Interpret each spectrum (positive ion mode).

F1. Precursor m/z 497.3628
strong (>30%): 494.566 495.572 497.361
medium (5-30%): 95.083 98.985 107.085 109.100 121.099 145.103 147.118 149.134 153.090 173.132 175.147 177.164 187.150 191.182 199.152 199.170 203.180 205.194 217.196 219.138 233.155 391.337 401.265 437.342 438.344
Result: Tentative composition C32H49O4+. Much of the strong signal is not assigned to this ion. Observed at 8.3 min.

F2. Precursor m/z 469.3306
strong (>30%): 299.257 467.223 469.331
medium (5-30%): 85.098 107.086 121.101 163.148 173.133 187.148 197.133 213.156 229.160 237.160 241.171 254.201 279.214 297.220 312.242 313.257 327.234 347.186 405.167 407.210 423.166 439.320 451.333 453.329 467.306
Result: Ion formula C30H45O4+; adduct and structure open. A better scan would help confirm this. Observed at 5.3 min.

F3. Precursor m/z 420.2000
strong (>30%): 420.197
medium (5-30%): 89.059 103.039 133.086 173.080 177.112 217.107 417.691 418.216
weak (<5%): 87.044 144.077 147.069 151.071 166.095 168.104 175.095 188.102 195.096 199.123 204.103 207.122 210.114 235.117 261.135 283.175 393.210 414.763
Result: Tentative composition C20H31NNaO7+. Another ion of the same compound would help confirm this. Observed at 3.3 min.
Annotated peaks: 87.044 C4H7O2+ | 89.059 C4H9O2+ | 103.039 C4H7O3+ | 133.086 C6H13O3+ | 144.077 C8H11NNa+ | 173.080 C8H13O4+ | 177.112 C8H17O4+ | 207.122 C9H19O5+ | 217.107 C10H17O5+ | 235.117 C10H19O6+ loss of C10H12NNaO | 261.135 C15H19NO3+• | 283.175 C12H27O7+ loss of C8H4NNa | 420.197 precursor

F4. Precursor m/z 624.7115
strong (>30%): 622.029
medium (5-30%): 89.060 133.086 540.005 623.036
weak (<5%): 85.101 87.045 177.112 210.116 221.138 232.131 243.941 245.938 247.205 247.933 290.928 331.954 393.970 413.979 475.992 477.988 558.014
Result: Small ions: 133.086 C6H13O3+, 89.060 C4H9O2+. Observed at 6.1 min.

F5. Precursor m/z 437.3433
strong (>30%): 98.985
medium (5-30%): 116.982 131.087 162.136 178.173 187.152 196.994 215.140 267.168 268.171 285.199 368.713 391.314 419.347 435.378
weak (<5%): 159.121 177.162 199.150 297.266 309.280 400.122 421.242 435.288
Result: Tentative composition C30H45O2+. A better scan would help confirm this. Much of the strong signal is not assigned to this ion. Observed at 8.3 min.

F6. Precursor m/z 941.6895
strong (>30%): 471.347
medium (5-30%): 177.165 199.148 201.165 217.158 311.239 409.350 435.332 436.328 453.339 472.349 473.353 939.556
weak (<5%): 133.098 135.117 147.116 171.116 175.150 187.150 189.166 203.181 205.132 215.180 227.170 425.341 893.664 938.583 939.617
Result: Tentative composition C60H93O8+. Observed at 6.5 min.
Annotated peaks: 199.148 C15H19+ | 217.158 C15H21O+ | 435.332 C23H47O7+ | 453.339 C23H49O8+ | 471.347 C30H47O4+

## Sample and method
Species: Homo sapiens
MS platform: maXis impact HD
Preparation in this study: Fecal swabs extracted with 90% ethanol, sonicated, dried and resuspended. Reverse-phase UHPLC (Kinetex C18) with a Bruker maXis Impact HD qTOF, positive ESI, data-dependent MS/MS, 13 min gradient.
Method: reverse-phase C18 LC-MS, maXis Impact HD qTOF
Extract: 90% ethanol-water
Material: stool (fecal swab)
Dataset: American Gut Phase 1 - Metabolomics
